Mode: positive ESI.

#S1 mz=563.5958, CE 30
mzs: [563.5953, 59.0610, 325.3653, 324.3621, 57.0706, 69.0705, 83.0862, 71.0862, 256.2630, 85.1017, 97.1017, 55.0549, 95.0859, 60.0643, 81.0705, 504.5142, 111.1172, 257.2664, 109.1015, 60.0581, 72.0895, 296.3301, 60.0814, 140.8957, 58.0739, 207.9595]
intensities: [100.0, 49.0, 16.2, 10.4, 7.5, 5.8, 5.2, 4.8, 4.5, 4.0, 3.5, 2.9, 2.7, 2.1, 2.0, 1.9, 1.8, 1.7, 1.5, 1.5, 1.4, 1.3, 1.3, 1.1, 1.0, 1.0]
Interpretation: Composition C38H76NO+; not identified further. What was isolated is the M+1 isotope of that ion.

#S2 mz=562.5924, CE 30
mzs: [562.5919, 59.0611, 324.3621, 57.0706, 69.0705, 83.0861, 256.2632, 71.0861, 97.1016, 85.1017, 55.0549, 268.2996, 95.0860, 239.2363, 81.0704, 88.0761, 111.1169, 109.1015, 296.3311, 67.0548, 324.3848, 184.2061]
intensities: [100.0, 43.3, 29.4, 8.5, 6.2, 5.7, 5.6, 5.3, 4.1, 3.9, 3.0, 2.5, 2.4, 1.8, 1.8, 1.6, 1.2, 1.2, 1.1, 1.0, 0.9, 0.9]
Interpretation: Composition C38H76NO+; not identified further.

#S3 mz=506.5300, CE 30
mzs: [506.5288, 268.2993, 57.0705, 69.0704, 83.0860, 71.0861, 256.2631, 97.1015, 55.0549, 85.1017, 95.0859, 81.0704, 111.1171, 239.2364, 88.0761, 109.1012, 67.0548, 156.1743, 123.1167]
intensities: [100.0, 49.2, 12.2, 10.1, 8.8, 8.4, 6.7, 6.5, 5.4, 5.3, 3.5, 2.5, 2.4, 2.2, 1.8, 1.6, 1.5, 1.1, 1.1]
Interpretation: Composition C34H68NO+; not identified further. Likely class: Fatty Acyls.
Assigned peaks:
55.0549 C4H7+
57.0705 C4H9+
69.0704 C5H9+
71.0861 C5H11+
81.0704 C6H9+
83.0860 C6H11+
85.1017 C6H13+
95.0859 C7H11+
97.1015 C7H13+
111.1171 C8H15+
506.5288 precursor

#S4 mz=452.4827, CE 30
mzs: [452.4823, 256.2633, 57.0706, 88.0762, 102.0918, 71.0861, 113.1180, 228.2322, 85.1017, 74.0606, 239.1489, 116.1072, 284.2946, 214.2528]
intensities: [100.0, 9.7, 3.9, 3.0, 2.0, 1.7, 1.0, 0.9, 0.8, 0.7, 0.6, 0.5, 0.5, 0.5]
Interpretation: Likely formula C30H61NO ([M+H]+, ion C30H62NO+).

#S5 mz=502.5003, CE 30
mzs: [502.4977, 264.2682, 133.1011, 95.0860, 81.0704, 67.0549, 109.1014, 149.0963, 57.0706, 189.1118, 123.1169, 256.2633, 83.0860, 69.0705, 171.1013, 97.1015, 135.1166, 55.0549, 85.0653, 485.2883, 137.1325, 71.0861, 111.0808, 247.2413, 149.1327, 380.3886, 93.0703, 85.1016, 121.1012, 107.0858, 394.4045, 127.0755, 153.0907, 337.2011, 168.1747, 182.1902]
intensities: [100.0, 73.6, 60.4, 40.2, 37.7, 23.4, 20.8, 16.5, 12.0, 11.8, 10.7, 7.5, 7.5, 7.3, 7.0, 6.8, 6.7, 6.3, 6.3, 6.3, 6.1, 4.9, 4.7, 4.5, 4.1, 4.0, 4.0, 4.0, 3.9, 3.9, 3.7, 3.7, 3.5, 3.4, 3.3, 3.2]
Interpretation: Best ion formula, uncertain: C34H64NO+.
Assigned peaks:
55.0549 C4H7+
57.0706 C4H9+
67.0549 C5H7+
69.0705 C5H9+
71.0861 C5H11+
81.0704 C6H9+
83.0860 C6H11+
85.0653 C5H9O+
85.1016 C6H13+
93.0703 C7H9+
95.0860 C7H11+
97.1015 C7H13+
107.0858 C8H11+
109.1014 C8H13+
111.0808 C7H11O+
121.1012 C9H13+
123.1169 C9H15+
133.1011 C10H13+
135.1166 C10H15+
137.1325 C10H17+
149.0963 C10H13O+
149.1327 C11H17+
168.1747 C11H22N+
182.1902 C12H24N+
394.4045 C26H52NO+
502.4977 precursor

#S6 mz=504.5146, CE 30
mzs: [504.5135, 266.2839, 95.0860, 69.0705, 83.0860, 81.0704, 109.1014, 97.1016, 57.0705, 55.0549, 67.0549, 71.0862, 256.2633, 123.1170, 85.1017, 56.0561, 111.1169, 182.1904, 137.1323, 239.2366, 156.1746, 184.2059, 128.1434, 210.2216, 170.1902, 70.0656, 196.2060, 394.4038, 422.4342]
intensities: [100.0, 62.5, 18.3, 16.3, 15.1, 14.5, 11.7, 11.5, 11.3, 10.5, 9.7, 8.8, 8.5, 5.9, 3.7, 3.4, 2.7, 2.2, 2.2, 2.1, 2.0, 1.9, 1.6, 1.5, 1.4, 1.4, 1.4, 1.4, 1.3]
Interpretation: Composition C34H66NO+; not identified further.
Assigned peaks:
55.0549 C4H7+
57.0705 C4H9+
67.0549 C5H7+
69.0705 C5H9+
71.0862 C5H11+
81.0704 C6H9+
83.0860 C6H11+
85.1017 C6H13+
95.0860 C7H11+
97.1016 C7H13+
109.1014 C8H13+
111.1169 C8H15+
123.1170 C9H15+
504.5135 precursor

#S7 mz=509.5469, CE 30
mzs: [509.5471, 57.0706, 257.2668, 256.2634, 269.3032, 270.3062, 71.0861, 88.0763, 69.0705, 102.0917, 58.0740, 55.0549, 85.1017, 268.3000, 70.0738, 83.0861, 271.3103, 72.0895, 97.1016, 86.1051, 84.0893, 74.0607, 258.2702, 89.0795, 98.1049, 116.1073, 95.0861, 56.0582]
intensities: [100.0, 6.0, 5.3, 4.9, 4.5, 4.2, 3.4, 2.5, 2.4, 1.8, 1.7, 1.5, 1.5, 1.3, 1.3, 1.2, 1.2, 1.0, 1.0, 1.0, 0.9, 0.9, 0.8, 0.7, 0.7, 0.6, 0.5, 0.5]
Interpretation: By mass alone: 116.1073 C6H14NO+, 102.0917 C5H12NO+, 97.1016 C7H13+, 95.0861 C7H11+, 88.0763 C4H10NO+, 85.1017 C6H13+, 83.0861 C6H11+, 74.0607 C3H8NO+, 71.0861 C5H11+, 69.0705 C5H9+, 57.0706 C4H9+, 55.0549 C4H7+.

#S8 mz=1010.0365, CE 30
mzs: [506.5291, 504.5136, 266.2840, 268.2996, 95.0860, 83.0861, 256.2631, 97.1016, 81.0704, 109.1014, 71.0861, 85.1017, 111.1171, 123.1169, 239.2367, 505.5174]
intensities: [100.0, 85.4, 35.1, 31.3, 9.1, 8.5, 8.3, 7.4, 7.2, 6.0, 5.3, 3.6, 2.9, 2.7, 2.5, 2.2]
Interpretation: By mass alone: 109.1014 C8H13+, 97.1016 C7H13+, 95.0860 C7H11+, 83.0861 C6H11+, 81.0704 C6H9+, 71.0861 C5H11+.

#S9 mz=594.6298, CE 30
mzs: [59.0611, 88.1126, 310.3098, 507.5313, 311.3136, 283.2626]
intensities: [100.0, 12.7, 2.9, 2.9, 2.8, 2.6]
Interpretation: By mass alone: 88.1126 C5H14N+, 59.0611 C2H7N2+. Ranked ion formulas (unconfirmed): C38H80N3O+ (score 0.36, explains 69%).

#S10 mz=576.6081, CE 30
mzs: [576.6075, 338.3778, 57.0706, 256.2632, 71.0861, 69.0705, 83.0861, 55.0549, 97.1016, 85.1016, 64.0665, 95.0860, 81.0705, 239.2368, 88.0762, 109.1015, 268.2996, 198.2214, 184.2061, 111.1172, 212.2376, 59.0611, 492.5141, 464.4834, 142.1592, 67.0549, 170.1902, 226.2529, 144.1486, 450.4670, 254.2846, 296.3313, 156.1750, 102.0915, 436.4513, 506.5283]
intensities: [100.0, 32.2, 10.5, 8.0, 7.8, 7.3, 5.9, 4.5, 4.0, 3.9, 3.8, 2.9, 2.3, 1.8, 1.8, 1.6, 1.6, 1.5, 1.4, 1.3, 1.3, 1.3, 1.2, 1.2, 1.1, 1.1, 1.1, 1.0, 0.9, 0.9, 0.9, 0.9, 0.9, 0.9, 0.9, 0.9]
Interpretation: Best ion formula, uncertain: C39H78NO+.

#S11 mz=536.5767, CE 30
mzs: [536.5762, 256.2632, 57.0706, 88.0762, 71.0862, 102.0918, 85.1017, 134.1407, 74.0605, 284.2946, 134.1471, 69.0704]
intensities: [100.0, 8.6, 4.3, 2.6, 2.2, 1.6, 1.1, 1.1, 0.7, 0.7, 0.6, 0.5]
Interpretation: Composition C36H74NO+; not identified further. Likely class: Fatty Acyls.
Assigned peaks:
57.0706 C4H9+
69.0704 C5H9+
71.0862 C5H11+
74.0605 C3H8NO+
85.1017 C6H13+
88.0762 C4H10NO+
102.0918 C5H12NO+
536.5762 precursor

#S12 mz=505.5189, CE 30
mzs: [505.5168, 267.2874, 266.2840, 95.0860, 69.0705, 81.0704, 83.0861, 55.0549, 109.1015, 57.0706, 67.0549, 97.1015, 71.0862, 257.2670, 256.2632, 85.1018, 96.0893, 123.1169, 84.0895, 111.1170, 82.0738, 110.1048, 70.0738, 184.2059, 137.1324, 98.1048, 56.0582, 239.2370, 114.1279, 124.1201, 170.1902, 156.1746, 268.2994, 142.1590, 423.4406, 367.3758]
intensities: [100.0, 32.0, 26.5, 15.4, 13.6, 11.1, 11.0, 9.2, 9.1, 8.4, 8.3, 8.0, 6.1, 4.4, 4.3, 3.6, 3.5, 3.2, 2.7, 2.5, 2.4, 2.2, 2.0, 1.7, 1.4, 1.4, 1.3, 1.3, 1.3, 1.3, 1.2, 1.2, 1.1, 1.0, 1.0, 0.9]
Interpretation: Best ion formula, uncertain: C34H66NO+. What was isolated is the M+1 isotope of that ion.

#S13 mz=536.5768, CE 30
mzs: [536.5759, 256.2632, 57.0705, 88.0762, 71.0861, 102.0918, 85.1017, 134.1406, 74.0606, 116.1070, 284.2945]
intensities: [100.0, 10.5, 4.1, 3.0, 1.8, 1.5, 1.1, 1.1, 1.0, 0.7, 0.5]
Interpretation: Composition C36H74NO+; not identified further.

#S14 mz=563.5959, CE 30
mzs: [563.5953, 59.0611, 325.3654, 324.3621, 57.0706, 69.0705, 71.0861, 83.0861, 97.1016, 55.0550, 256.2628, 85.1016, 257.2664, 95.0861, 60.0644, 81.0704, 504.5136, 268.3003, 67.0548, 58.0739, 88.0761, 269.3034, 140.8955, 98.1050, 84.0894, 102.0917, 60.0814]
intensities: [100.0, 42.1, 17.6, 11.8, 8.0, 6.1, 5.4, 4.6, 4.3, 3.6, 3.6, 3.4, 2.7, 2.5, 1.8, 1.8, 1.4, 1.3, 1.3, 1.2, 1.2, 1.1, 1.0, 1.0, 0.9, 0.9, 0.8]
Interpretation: Composition C38H76NO+; not identified further. What was isolated is the M+1 isotope of that ion.

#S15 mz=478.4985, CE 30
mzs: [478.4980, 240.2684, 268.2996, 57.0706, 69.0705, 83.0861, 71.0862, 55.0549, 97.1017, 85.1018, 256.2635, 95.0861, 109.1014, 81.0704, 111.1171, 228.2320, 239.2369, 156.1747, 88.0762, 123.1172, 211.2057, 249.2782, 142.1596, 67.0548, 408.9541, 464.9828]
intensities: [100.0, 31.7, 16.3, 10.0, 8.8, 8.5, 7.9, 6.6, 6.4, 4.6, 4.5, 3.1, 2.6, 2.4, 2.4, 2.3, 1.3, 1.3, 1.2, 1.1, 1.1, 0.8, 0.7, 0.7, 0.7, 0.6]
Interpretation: Composition C32H64NO+; not identified further.
Assigned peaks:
55.0549 C4H7+
57.0706 C4H9+
69.0705 C5H9+
71.0862 C5H11+
81.0704 C6H9+
83.0861 C6H11+
85.1018 C6H13+
95.0861 C7H11+
97.1017 C7H13+
109.1014 C8H13+
111.1171 C8H15+
239.2369 C16H31O+
256.2635 C16H34NO+
478.4980 precursor
